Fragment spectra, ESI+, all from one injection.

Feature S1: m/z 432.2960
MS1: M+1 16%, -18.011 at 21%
60.0816 131
74.0972 229
85.1018 101 C6H13+
88.1127 818
102.1282 999
Best ion formula, uncertain: C22H42NO7+. Elutes at 17.2 min. Collision energy 30.

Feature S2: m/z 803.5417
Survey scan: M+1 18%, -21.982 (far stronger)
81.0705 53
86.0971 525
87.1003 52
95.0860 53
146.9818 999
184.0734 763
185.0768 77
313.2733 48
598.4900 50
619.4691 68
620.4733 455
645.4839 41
Probably PC 36:5, C44H78NO8P, as [M+Na]+. What was isolated is the M+1 isotope of that ion. Elutes at 17.2 min. Collision energy 30.

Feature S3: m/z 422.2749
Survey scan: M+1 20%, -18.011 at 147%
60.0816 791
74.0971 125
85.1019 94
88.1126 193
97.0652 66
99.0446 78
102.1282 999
By mass alone: 102.1282 C6H16N+, 99.0446 C5H7O2+, 97.0652 C6H9O+, 88.1126 C5H14N+, 85.1019 C6H13+, 74.0971 C4H12N+. No formula scored well. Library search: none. Elutes at 17.3 min. Collision energy 30.

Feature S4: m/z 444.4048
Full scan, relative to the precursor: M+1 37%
57.0707 86 C4H9+
60.0816 219
69.0707 52 C5H9+
71.0862 91 C5H11+
74.0972 168
81.0705 81 C6H9+
83.0497 80 C5H7O+
85.1018 130 C6H13+
88.1126 323
95.0860 60 C7H11+
101.0602 635 C5H9O2+
102.1282 999
109.1017 51 C8H13+
111.0444 739 C6H7O2+
129.0548 810 C6H9O3+
147.0652 450 C6H11O4+
Best ion formula, uncertain: C26H54NO4+. Class: Fatty Acyls. Elutes at 17.4 min. Collision energy 30.

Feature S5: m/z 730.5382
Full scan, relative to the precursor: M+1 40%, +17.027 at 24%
86.0970 59 C5H12N+
184.0734 999 C5H15NO4P+
Likely formula C40H76NO8P ([M+H]+, ion C40H77NO8P+). Elutes at 17.7 min. Collision energy 30.

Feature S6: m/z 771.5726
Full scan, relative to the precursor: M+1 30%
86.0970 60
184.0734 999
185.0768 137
Best ion formula, uncertain: C43H81NO8P+. Elutes at 17.8 min. Collision energy 30.

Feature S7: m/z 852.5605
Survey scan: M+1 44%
67.0550 211 C5H7+
69.0706 178 C5H9+
71.0863 178 C5H11+
81.0705 314 C6H9+
83.0862 190 C6H11+
85.1018 148 C6H13+
93.0704 53 C7H9+
95.0861 445 C7H11+
97.1017 156 C7H13+
107.0859 48 C8H11+
109.1016 249 C8H13+
111.1172 47 C8H15+
121.1016 99 C9H13+
123.1171 184 C9H15+
135.1169 105 C10H15+
137.1326 102 C10H17+
149.1326 48 C11H17+
184.0735 203 C5H15NO4P+
239.2371 108 C16H31O+
263.2375 85 C18H31O+
313.2733 56 C19H37O3+
575.5036 999 C37H67O4+
Best ion formula, uncertain: C43H83NO13P+. Class: Glycerophospholipids. Elutes at 17.9 min. Collision energy 30.

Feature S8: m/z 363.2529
57.0708 999 C4H9+
60.0816 40
74.0972 86
97.0653 48 C6H9O+
99.0446 41 C5H7O2+
102.1283 132
103.1315 70
149.0235 722 C8H5O3+
Best ion formula, uncertain: C22H35O4+. This spectrum alone may not be enough to confirm it. Elutes at 18.0 min. Collision energy 30.
Possible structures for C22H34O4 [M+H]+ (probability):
  Diisoheptyl phthalate, CC(C)CCCCOC(=O)c1ccccc1C(=O)OCCCCC(C)C (0.18)
  Diheptyl phthalate, CCCCCCCOC(=O)c1ccccc1C(=O)OCCCCCCC (0.10)
  none of these (0.72)

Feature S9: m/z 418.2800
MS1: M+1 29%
60.0816 101
74.0971 191
85.1018 98 C6H13+
88.1127 117
102.1282 999
Best ion formula, uncertain: C21H40NO7+. This spectrum alone may not be enough to confirm it. Elutes at 18.0 min. Collision energy 30.

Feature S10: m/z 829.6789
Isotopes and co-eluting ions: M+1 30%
86.0971 61 C5H12N+
184.0734 999 C5H15NO4P+
Best ion formula, uncertain: C47H94N2O7P+. Elutes at 18.0 min. Collision energy 30.

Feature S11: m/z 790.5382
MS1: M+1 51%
67.0550 820 C5H7+
69.0706 565 C5H9+
79.0549 578 C6H7+
81.0705 917 C6H9+
83.0862 546 C6H11+
91.0548 630 C7H7+
93.0704 679 C7H9+
95.0861 999 C7H11+
97.1017 417 C7H13+
105.0703 378 C8H9+
107.0859 384 C8H11+
109.1016 522 C8H13+
117.0702 334 C9H9+
119.0858 400 C9H11+
121.1014 529 C9H13+
131.0857 453 C10H11+
133.1013 248 C10H13+
135.1169 377 C10H15+
145.1012 247 C11H13+
184.0734 383 C5H15NO4P+
265.2526 239 C18H33O+
649.5193 593 C43H69O4+
Best ion formula, uncertain: C45H77NO8P+. Class: Glycerophospholipids. Elutes at 18.1 min. Collision energy 30.

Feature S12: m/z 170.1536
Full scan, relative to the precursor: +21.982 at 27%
58.0660 71 C3H8N+
67.0550 23 C5H7+
69.0706 99 C5H9+
71.0499 63 C4H7O+ (loss of C6H13N)
72.0815 563 C4H10N+ (loss of C6H10O)
83.0862 83 C6H11+ (loss of C4H9NO)
89.0715 25
98.0969 29 C6H12N+ (loss of C4H8O)
105.0037 78
109.1016 227 C8H13+ (loss of C2H7NO)
110.0685 66
111.0809 29 C7H11O+ (loss of C3H9N)
112.1123 52 C7H14N+ (loss of C3H6O)
123.0142 24
124.0840 34
125.0963 23 C8H13O+ (loss of C2H7N)
127.1121 45 C8H15O+ (loss of C2H5N)
128.0194 53
152.1434 47 C10H18N+ (loss of H2O)
170.1540 999 C10H20NO+ (precursor)
Likely formula C10H19NO ([M+H]+, ion C10H20NO+). Elutes at 18.3 min. Collision energy 30.

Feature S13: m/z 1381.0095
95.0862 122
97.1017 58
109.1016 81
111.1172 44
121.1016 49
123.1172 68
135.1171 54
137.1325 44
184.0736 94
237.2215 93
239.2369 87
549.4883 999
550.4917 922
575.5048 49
By mass alone: 135.1171 C10H15+, 123.1172 C9H15+, 109.1016 C8H13+, 97.1017 C7H13+, 95.0862 C7H11+. No formula scored well. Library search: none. Elutes at 18.9 min. Collision energy 30.

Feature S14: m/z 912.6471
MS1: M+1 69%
86.0971 77 C5H12N+
184.0735 999 C5H15NO4P+
Probably PC 46:9, C54H90NO8P, as [M+H]+. Elutes at 19.1 min. Collision energy 30.

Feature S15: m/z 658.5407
55.0551 223 C4H7+
57.0344 242 C3H5O+
67.0550 762 C5H7+
69.0707 270 C5H9+
77.0460 193
83.0862 276 C6H11+
93.0705 197 C7H9+
95.0859 452 C7H11+
107.0859 424 C8H11+
109.1019 301 C8H13+
121.1014 372 C9H13+
123.1169 212 C9H15+
126.0130 192
131.0858 274 C10H11+
135.1170 223 C10H15+
145.1010 222 C11H13+
156.8427 179
221.9770 201
304.0240 205
311.2580 999 C19H35O3+
387.2885 318 C25H39O3+
464.1615 188
Best ion formula, uncertain: C41H72NO5+. Elutes at 19.1 min. Collision energy 30.

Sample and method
Source: Homo sapiens
Instrument: Thermo Q Exactive Orbitrap
Sample: material: pancreatic cancer cells; strain: MiaPaCa-2; extract: methanol/MTBE/water lipid extraction (upper MTBE phase); chromatography: Reversed phase; Cadenza CD-C18 HPLC column (3.0 μm) 2.0 mm i.d. x 150 mm length (Imtakt, CD025)
Data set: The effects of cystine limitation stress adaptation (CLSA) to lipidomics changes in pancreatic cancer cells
